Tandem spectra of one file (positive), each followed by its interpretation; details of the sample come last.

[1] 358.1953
70.0652 0.10 (C4H8N+)
86.0964 0.10 (C5H12N+)
102.0549 0.04
116.0705 1.00 (C5H10NO2+)
141.0658 0.02
178.0501 0.02
182.0448 0.03
183.1493 0.02
188.0369 0.02
197.1287 0.17 (C10H17N2O2+ loss of C6H11NO4)
197.1654 0.06 (C11H21N2O+ loss of C5H7NO5)
215.1389 0.51 (C10H19N2O3+ loss of C6H9NO3)
225.1233 0.07 (C11H17N2O3+ loss of C5H11NO3)
229.1539 0.02
243.1334 0.12 (C11H19N2O4+ loss of C5H9NO2)
245.1274 0.04
358.1910 0.13
What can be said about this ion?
[M+H]+ of C16H27N3O6; a weak lead is Glu-Ile-Pro, CCC(C)C(NC(=O)C(N)CCC(=O)O)C(=O)N1CCCC1C(=O)O or something close to it. Confidence 0.50. Retention time: 8.6 min.
Structure candidates for C16H27N3O6 [M+H]+, most likely first: Glu-Ile-Pro, CCC(C)C(NC(=O)C(N)CCC(=O)O)C(=O)N1CCCC1C(=O)O (0.24); Glu-Leu-Pro, CC(C)CC(NC(=O)C(N)CCC(=O)O)C(=O)N1CCCC1C(=O)O (0.11); other (0.65)

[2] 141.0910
53.0389 0.04
55.0182 0.02
55.0546 0.03
67.0544 0.07 (C5H7+ loss of C3H6O2)
69.0700 0.05 (C5H9+ loss of C3H4O2)
71.0494 0.04 (C4H7O+ loss of C4H6O)
72.9372 0.02
79.0542 0.15 (C6H7+ loss of C2H6O2)
81.0336 0.08 (C5H5O+ loss of C3H8O)
81.0699 1.00 (C6H9+ loss of C2H4O2)
95.0491 0.06 (C6H7O+ loss of C2H6O)
95.0603 0.04
95.0855 0.49 (C7H11+ loss of CH2O2)
97.0651 0.02
99.0079 0.02
99.0442 0.03
99.0800 0.02
100.0244 0.13
105.0701 0.07 (C8H9+ loss of 2 H2O)
109.0282 0.08
113.0597 0.04 (C6H9O2+ loss of C2H4)
113.1155 0.03
116.9723 0.03
117.9664 0.03
118.0348 0.07
123.0553 0.04
123.0805 0.39 (C8H11O+ loss of H2O)
141.0910 0.38 (precursor)
What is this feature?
Composition C8H13O2+; not identified further. A better scan would help confirm this. Confidence 0.97. Retention time: 8.6 min.

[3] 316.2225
55.0546 0.03
72.0808 0.70 (C4H10N+)
86.0964 0.10 (C5H12N+)
116.0705 0.11 (C5H10NO2+)
118.0862 0.03
139.0866 0.02
152.0705 0.02
171.1491 1.00 (C9H19N2O+ loss of C6H11NO3)
173.1278 0.05 (C8H17N2O2+ loss of C7H13NO2)
199.1440 0.50 (C10H19N2O2+ loss of C5H11NO2)
199.1808 0.05 (C11H23N2O+ loss of C4H7NO3)
203.1389 0.03
217.1546 0.16 (C10H21N2O3+ loss of C5H9NO)
298.1288 0.02
298.1729 0.02
Best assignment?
[M+H]+ of C15H29N3O4; probably CC(C)C(N)C(=O)NC(C(=O)NC(C(=O)O)C(C)C)C(C)C or a near isomer. Confidence 0.71. Retention time: 8.6 min.
Structure candidates for C15H29N3O4 [M+H]+, most likely first: CC(C)C(N)C(=O)NC(C(=O)NC(C(=O)O)C(C)C)C(C)C (0.71); other (0.29)

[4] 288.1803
55.0544 0.02 (C4H7+)
83.0493 0.01
84.0808 0.01
100.0756 0.03 (C5H10NO+ loss of C9H16O4)
101.0597 0.05 (C5H9O2+ loss of C9H17NO3)
107.0855 0.01
109.1012 0.03 (C8H13+ loss of C6H13NO5)
112.0757 0.11 (C6H10NO+ loss of C8H16O4)
114.1278 0.01 (C7H16N+ loss of C7H10O5)
118.0860 0.01 (C5H12NO2+ loss of C9H14O3)
135.0805 0.01 (C9H11O+ loss of C5H15NO4)
140.0706 0.15 (C7H10NO2+ loss of C7H16O3)
152.1067 0.01
152.1434 0.03 (C10H18N+ loss of C4H8O5)
170.1174 0.06 (C9H16NO2+ loss of C5H10O3)
171.1489 0.01
188.1282 0.04 (C9H18NO3+ loss of C5H8O2)
190.1226 0.02 (C12H16NO+ loss of C2H10O4)
206.1539 0.10 (C13H20NO+ loss of CH6O4)
211.1803 0.04
216.1226 0.01
224.1647 0.01 (C13H22NO2+ loss of CH2O2 + H2O)
229.1909 0.23
234.1486 0.10 (C14H20NO2+ loss of 3 H2O)
252.1593 0.13 (C14H22NO3+ loss of 2 H2O)
270.1697 0.02 (C14H24NO4+ loss of H2O)
270.2176 0.01
288.1805 1.00 (precursor)
Which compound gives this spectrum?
Ion C14H26NO5+, likely [M+H]+ of C14H25NO5; structure open. Confidence 0.84. Retention time: 8.6 min.

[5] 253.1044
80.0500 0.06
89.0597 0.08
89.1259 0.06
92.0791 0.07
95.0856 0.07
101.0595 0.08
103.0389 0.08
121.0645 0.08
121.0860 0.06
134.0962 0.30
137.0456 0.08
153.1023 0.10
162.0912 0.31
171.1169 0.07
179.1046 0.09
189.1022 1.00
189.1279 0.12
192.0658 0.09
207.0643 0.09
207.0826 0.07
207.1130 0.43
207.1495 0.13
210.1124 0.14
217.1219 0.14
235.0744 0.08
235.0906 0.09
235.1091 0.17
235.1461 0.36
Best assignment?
Ion formula probably C11H18NaO5+. This ion alone may not settle the call. Retention time: 8.7 min.

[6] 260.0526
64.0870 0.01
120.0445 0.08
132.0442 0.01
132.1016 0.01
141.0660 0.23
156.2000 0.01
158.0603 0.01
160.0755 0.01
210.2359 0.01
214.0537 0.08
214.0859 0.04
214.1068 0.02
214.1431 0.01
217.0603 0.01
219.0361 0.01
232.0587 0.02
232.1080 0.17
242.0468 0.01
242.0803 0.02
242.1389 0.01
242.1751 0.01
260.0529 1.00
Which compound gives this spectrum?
Composition C11H11NNaO5+; not identified further. This ion alone may not settle the call. Retention time: 8.6 min.

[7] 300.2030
70.0653 0.17 (C4H8N+)
86.0963 0.18 (C5H12N+)
89.0597 0.67
110.0960 0.04 (C7H12N+ loss of C6H14N4O3)
112.1118 0.06 (C7H14N+ loss of C6H12N4O3)
116.0706 1.00 (C5H10NO2+ loss of C8H16N4O)
133.0858 0.50
140.1433 0.06 (C9H18N+ loss of C4H8N4O3)
144.1019 0.04 (C7H14NO2+ loss of C6H12N4O)
150.1274 0.08 (C10H16N+ loss of C3H10N4O3)
156.1016 0.04
157.1336 0.42 (C8H17N2O+ loss of C5H9N3O2)
169.1329 0.06 (C9H17N2O+ loss of C4H9N3O2)
174.0761 0.10
177.1127 0.19
185.1283 0.13 (C9H17N2O2+ loss of C4H9N3O)
194.1638 0.04
223.1802 0.15
240.1228 0.10
241.1906 0.85
254.1012 0.04
254.1390 0.06
282.1333 0.10
283.1748 0.35
Which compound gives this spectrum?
Ion formula probably C13H26N5O3+. Confidence 0.63. Retention time: 8.5 min.

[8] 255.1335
72.0809 0.01 (C4H10N+ loss of C8H9NO4)
81.0703 0.01 (C6H9+ loss of C6H10N2O4)
84.0809 0.01 (C5H10N+ loss of C7H9NO4)
110.0713 0.17
111.0436 0.01 (C6H7O2+ loss of C6H12N2O2)
137.0705 0.01 (C7H9N2O+ loss of C5H10O3)
140.0707 0.02 (C7H10NO2+ loss of C5H9NO2)
149.1072 0.01 (C9H13N2+ loss of C3H6O4)
156.0768 0.03
164.2025 0.01
165.0726 0.01
177.0547 0.02 (C10H9O3+ loss of C2H10N2O)
179.0704 0.02 (C10H11O3+ loss of C2H8N2O)
189.1022 0.03 (C11H13N2O+ loss of CH6O3)
191.0700 0.03 (C11H11O3+ loss of CH8N2O)
191.1178 0.14 (C11H15N2O+ loss of CH2O2 + H2O)
195.0654 0.02 (C10H11O4+ loss of C2H8N2)
195.1125 0.05 (C10H15N2O2+ loss of C2H4O2)
207.0648 0.03
207.1134 0.02 (C11H15N2O2+ loss of CH4O2)
209.1264 0.02
209.1412 0.02
219.0644 0.01
219.1130 0.16 (C12H15N2O2+ loss of 2 H2O)
237.0738 0.03
237.1236 0.24 (C12H17N2O3+ loss of H2O)
237.1589 0.05
255.1348 1.00 (precursor)
What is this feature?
Ion C12H19N2O4+, likely [M+H]+ of C12H18N2O4; structure open. Confidence 0.82. Retention time: 8.6 min.

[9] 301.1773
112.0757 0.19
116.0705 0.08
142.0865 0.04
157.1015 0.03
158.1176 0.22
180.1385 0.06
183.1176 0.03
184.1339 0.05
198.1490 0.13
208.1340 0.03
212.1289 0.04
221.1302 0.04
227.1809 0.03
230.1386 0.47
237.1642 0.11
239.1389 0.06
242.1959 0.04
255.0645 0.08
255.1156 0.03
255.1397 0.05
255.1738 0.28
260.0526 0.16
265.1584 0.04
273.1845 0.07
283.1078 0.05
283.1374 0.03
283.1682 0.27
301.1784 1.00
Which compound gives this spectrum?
Small ions: 158.1176 C8H16NO2+, 142.0865 C7H12NO2+, 116.0705 C5H10NO2+, 112.0757 C6H10NO+. Retention time: 8.6 min.

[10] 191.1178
60.0446 0.04 (C2H6NO+ loss of C9H9N)
130.0651 1.00 (C9H8N+ loss of C2H7NO)
131.0855 0.04 (C10H11+ loss of CH4N2O)
132.0806 0.08 (C9H10N+ loss of C2H5NO)
145.0652 0.04
145.1013 0.05
162.0548 0.04
163.0585 0.35
163.0750 0.05
173.0959 0.04
174.0913 0.22 (C11H12NO+ loss of NH3)
191.1202 0.03
Annotation?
[M+H]+ of C11H14N2O; best candidate, uncertain: Tryptophanol, NC(CO)Cc1c[nH]c2ccccc12. Class: Indoles and derivatives. Confidence 0.59. Retention time: 8.5 min.
Structure candidates for C11H14N2O [M+H]+, most likely first: Tryptophanol, NC(CO)Cc1c[nH]c2ccccc12 (0.59); other (0.41)

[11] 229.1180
68.0485 0.11 (C4H6N+ loss of C6H11NO4)
68.0526 0.02
70.0643 0.03
76.0382 0.06
85.0385 0.03
86.0953 0.16
93.0560 0.04
113.0334 0.03
113.1071 0.04
116.0154 0.02
116.0705 0.16 (C5H10NO2+ loss of C5H7NO2)
126.0371 0.58
126.1266 0.02
138.0371 0.04
141.1022 0.56 (C7H13N2O+ loss of C3H4O3)
158.1174 0.08 (C8H16NO2+ loss of C2HNO2)
162.0213 0.04
169.0971 0.17 (C8H13N2O2+ loss of C2H4O2)
183.0590 0.03
183.0770 0.03
201.1234 0.06 (C9H17N2O3+ loss of CO)
211.1076 1.00 (C10H15N2O3+ loss of H2O)
229.1163 0.07 (precursor)
What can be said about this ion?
Ion C10H17N2O4+, likely [M+H]+ of C10H16N2O4; structure open. A better scan would help confirm this. Confidence 0.92. Retention time: 8.6 min.
Structure candidates for C10H16N2O4 [M+H]+, most likely first: CC(C)CC1NC(=O)C(CC(=O)O)NC1=O (0.19); 2-(5-butan-2-yl-3,6-dioxopiperazin-2-yl)acetic acid, CCC(C)C1NC(=O)C(CC(=O)O)NC1=O (in silico) (0.03); other (0.78)

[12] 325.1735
84.0807 0.01 (C5H10N+)
96.0444 0.01 (C5H6NO+)
108.0444 0.01 (C6H6NO+)
110.0599 0.01 (C6H8NO+)
121.0652 0.01 (C8H9O+)
126.0546 0.01 (C6H8NO2+ loss of C10H17NO3)
130.0859 0.02 (C6H12NO2+ loss of C10H13NO3)
132.0660 0.01 (C5H10NO3+ loss of C11H15NO2)
136.0756 0.01 (C8H10NO+ loss of C8H15NO4)
178.0861 0.01 (C10H12NO2+ loss of C6H13NO3)
180.1015 0.02 (C10H14NO2+ loss of C6H11NO3)
183.2302 0.01
192.1017 0.09 (C11H14NO2+ loss of C5H11NO3)
194.1166 0.01 (C11H16NO2+ loss of C5H9NO3)
195.1135 0.01 (C10H15N2O2+ loss of C6H10O3)
208.0970 0.11 (C11H14NO3+ loss of C5H11NO2)
210.1117 0.03 (C11H16NO3+ loss of C5H9NO2)
255.1333 0.06 (C12H19N2O4+ loss of C4H6O)
261.1232 0.01 (C14H17N2O3+ loss of C2H8O2)
265.1187 0.01 (C13H17N2O4+ loss of C3H8O)
277.1547 0.08 (C15H21N2O3+ loss of CH4O2)
279.1334 0.01 (C14H19N2O4+ loss of C2H6O)
281.1844 0.01
295.1670 0.02
307.0872 0.01
307.1299 0.01
307.1646 0.05 (C16H23N2O4+ loss of H2O)
325.1759 1.00 (precursor)
What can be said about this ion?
Ion formula probably C16H25N2O5+. Confidence 0.79. Retention time: 8.5 min.

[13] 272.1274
58.0654 0.01 (C3H8N+)
71.0686 0.01
87.0395 0.01
87.0439 0.08 (C4H7O2+ loss of C12H11NO)
100.0754 0.02 (C5H10NO+ loss of C11H8O2)
113.0704 0.02
118.0771 0.08 (C9H10+•)
138.1746 0.01
140.0707 0.01 (C7H10NO2+ loss of C9H8O)
168.0928 0.05 (C13H12+•)
170.1097 0.02
185.1205 0.09 (C13H15N+•)
186.0912 0.26 (C12H12NO+ loss of C4H6O2)
208.0950 0.03
215.1025 0.02
225.1513 0.06
226.0531 0.02
226.1071 0.02
226.1430 0.01
233.1184 0.01
236.0904 0.01
236.1285 0.03
254.1023 0.03
254.1387 0.04
254.1745 0.01
272.1278 1.00 (precursor)
Annotation?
Ion formula probably C16H18NO3+. Confidence 0.81. Retention time: 8.6 min.

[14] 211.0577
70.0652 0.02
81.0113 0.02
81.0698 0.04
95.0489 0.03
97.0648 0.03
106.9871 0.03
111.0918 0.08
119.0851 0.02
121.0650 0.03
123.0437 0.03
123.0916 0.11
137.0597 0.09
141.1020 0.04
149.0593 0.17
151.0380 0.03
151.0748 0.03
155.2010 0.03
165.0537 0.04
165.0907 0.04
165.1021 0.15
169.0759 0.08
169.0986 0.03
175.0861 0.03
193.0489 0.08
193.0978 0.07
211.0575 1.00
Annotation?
Small ions: 97.0648 C6H9O+, 95.0489 C6H7O+, 81.0698 C6H9+. Retention time: 8.6 min.

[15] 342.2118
87.0441 0.13 (C4H7O2+)
89.0597 0.43 (C4H9O2+)
103.0390 0.79 (C4H7O3+)
103.0752 0.03
107.0695 0.03
121.0862 0.03
131.0704 0.16 (C6H11O3+)
133.0859 0.33 (C6H13O3+)
147.0651 0.14 (C6H11O4+ loss of C8H21NO4)
163.0964 0.13 (C7H15O4+ loss of C7H17NO4)
165.1126 0.05 (C7H17O4+ loss of C7H15NO4)
175.0965 0.12 (C8H15O4+ loss of C6H17NO4)
176.1072 0.03
177.1121 0.24 (C8H17O4+ loss of C6H15NO4)
191.0915 0.12
195.1235 0.03
207.1220 0.03
210.1128 0.05 (C11H16NO3+ loss of C3H16O5)
220.0966 0.05
235.1176 0.08
251.1489 0.20 (C11H23O6+ loss of C3H9NO2)
269.1599 0.10 (C11H25O7+ loss of C3H7NO)
279.1437 0.13 (C12H23O7+ loss of C2H9NO)
296.1955 0.03
297.1543 1.00 (C12H25O8+ loss of C2H7N)
324.1458 0.09
324.1830 0.04
342.2084 0.39 (precursor)
Which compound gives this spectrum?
[M+NH4]+ of C14H28O8; a weak lead is CCOC(=O)COCCOCCOCCOCCOCCO or something close to it. Confidence 0.51. Retention time: 8.6 min.
Structure candidates for C14H28O8 [M+NH4]+, most likely first: CCOC(=O)COCCOCCOCCOCCOCCO (0.42); other (0.58)

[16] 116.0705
56.9651 0.04
70.0652 1.00 (C4H8N+ loss of CH2O2)
74.9376 0.12
92.9481 0.08
93.0366 0.03
116.0705 0.31 (precursor)
What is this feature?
[M+H]+ of C5H9NO2; probably Proline, O=C(O)C1CCCN1 or a near isomer. Class: Carboxylic acids and derivatives. Confidence 0.86. Retention time: 8.6 min.
Structure candidates for C5H9NO2 [M+H]+, most likely first: Proline, O=C(O)C1CCCN1 (0.48); other (0.52)

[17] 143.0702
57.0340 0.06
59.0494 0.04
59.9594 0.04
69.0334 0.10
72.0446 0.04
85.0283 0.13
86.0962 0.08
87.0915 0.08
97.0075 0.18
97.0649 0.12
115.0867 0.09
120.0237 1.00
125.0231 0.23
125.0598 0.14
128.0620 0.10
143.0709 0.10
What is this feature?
Ion formula probably C7H11O3+. Retention time: 8.6 min.

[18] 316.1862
70.0650 0.11 (C4H8N+)
72.0805 0.02
86.0964 0.09 (C5H12N+)
100.0756 0.02
101.0602 0.02
116.0705 1.00 (C5H10NO2+)
173.1284 0.57 (C8H17N2O2+ loss of C6H9NO3)
176.0912 0.04
185.0916 0.04 (C8H13N2O3+ loss of C6H13NO2)
190.0893 0.11
201.1231 0.13 (C9H17N2O3+ loss of C5H9NO2)
203.1140 0.03
216.1229 0.13 (C10H18NO4+ loss of C4H8N2O)
231.1133 0.02
256.1548 0.03
288.1656 0.02
294.9096 0.02
298.1288 0.03
299.1622 0.03
Best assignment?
Ion C14H26N3O5+, likely [M+H]+ of C14H25N3O5; structure open. Confidence 0.97. Retention time: 8.5 min.
Structure candidates for C14H25N3O5 [M+H]+, most likely first: Ser-Ile-Pro, CCC(C)C(NC(=O)C(N)CO)C(=O)N1CCCC1C(=O)O (0.22); Ser-Leu-Pro, CC(C)CC(NC(=O)C(N)CO)C(=O)N1CCCC1C(=O)O (0.17); other (0.61)

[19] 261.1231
58.0654 0.01 (C3H8N+)
70.0652 0.13 (C4H8N+ loss of C10H9NO3)
84.0806 0.01 (C5H10N+ loss of C9H7NO3)
86.0962 0.01 (C5H12N+ loss of C9H5NO3)
98.0598 0.02 (C5H8NO+ loss of C9H9NO2)
101.0596 0.02 (C5H9O2+ loss of C9H8N2O)
102.0919 0.01 (C5H12NO+ loss of C9H5NO2)
107.0491 0.03 (C7H7O+ loss of C7H10N2O2)
110.0598 0.01 (C6H8NO+ loss of C8H9NO2)
116.0706 0.10 (C5H10NO2+ loss of C9H7NO)
128.0706 0.04 (C6H10NO2+ loss of C8H7NO)
130.0646 0.01 (C9H8N+ loss of C5H9NO3)
136.0757 0.11 (C8H10NO+ loss of C6H7NO2)
145.0970 0.05 (C6H13N2O2+ loss of C8H4O)
147.0437 0.01 (C9H7O2+ loss of C5H10N2O)
154.0731 0.01
155.0806 0.02 (C7H11N2O2+ loss of C7H6O)
158.0599 0.04 (C10H8NO+ loss of C4H9NO2)
160.0757 0.02 (C10H10NO+ loss of C4H7NO2)
161.0709 0.04 (C9H9N2O+ loss of C5H8O2)
175.0865 0.09 (C10H11N2O+ loss of C4H6O2)
197.1288 0.03
204.0657 0.01 (C11H10NO3+ loss of C3H7N)
215.1178 0.07 (C13H15N2O+ loss of CH2O2)
226.1431 0.01
233.1284 0.02 (C13H17N2O2+ loss of CO)
243.1701 0.03
261.1233 1.00 (precursor)
Annotation?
Ion formula probably C14H17N2O3+. Confidence 0.86. Retention time: 8.6 min.

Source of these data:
Organism: Homo sapiens
Method: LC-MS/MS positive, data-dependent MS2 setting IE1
Extract: lyophilized
Material: stool
Treatment: vegan diet
Dataset: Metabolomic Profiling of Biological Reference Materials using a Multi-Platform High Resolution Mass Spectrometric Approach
